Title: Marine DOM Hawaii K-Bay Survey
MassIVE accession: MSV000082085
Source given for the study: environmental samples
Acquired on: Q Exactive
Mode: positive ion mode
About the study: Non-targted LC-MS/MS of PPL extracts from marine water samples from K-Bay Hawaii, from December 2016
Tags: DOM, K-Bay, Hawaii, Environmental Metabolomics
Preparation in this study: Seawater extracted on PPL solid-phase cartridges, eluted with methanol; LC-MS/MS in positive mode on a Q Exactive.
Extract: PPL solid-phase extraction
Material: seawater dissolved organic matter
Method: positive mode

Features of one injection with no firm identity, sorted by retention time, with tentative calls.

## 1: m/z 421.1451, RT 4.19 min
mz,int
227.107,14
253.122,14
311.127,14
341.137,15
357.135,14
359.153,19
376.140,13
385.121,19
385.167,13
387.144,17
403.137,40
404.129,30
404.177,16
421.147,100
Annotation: No confident formula. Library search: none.

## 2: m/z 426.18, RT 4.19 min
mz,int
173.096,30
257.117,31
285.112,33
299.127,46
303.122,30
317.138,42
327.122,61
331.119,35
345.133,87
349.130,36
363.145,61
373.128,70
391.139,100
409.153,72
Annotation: No confident formula. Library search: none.

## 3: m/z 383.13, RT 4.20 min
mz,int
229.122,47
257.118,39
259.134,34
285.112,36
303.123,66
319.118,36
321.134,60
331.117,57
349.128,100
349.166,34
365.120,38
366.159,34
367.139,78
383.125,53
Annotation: Reads as calcium adduct ion (CaC16H27N2O4S+).

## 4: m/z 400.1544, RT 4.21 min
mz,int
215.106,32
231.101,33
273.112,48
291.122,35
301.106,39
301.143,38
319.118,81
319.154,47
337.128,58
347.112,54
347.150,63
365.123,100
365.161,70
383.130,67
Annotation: Likely metal adduct ion.

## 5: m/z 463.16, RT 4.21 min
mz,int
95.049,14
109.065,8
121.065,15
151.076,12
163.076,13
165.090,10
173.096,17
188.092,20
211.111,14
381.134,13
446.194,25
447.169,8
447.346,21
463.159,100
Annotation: No confident formula. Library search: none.

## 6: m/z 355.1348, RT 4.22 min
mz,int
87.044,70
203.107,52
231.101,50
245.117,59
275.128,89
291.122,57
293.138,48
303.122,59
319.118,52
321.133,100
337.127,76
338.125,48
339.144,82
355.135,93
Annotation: Likely metal adduct ion.

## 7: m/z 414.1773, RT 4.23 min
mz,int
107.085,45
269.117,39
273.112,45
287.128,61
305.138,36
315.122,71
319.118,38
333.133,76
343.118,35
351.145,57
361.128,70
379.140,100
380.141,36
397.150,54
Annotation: Likely metal adduct ion.

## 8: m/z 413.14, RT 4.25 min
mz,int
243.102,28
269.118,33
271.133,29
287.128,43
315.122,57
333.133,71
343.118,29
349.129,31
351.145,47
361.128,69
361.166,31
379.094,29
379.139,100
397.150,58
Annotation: No confident formula. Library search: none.

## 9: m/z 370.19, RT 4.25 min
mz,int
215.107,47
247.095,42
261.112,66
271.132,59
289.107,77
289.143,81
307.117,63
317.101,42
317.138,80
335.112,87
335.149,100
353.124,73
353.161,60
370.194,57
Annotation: Reads as calcium adduct ion (CaC17H32NO5+).

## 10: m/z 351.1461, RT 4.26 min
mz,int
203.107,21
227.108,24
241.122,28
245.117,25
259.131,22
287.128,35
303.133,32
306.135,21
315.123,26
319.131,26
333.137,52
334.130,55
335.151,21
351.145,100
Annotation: No confident formula. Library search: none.

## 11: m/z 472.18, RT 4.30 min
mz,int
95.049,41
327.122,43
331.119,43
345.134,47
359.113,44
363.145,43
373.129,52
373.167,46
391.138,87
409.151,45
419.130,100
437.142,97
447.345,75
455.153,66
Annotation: No confident formula. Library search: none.

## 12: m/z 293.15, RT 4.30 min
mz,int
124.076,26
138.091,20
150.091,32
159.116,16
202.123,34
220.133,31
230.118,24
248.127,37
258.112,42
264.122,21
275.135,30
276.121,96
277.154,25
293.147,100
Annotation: Reads as calcium adduct ion (CaC11H27NO5+).

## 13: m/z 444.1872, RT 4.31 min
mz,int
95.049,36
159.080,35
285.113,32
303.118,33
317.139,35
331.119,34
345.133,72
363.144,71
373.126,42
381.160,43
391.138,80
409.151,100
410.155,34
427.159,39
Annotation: Likely metal adduct ion.

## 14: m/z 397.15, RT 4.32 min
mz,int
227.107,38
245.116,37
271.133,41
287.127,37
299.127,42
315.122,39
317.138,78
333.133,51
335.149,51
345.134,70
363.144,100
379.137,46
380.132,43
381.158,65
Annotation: Likely metal adduct ion.

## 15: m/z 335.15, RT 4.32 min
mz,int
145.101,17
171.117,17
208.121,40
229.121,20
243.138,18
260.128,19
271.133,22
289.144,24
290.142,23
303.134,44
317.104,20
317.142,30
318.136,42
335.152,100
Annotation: Small ions: 171.117 C13H15+, 145.101 C11H13+. No confident formula. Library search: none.
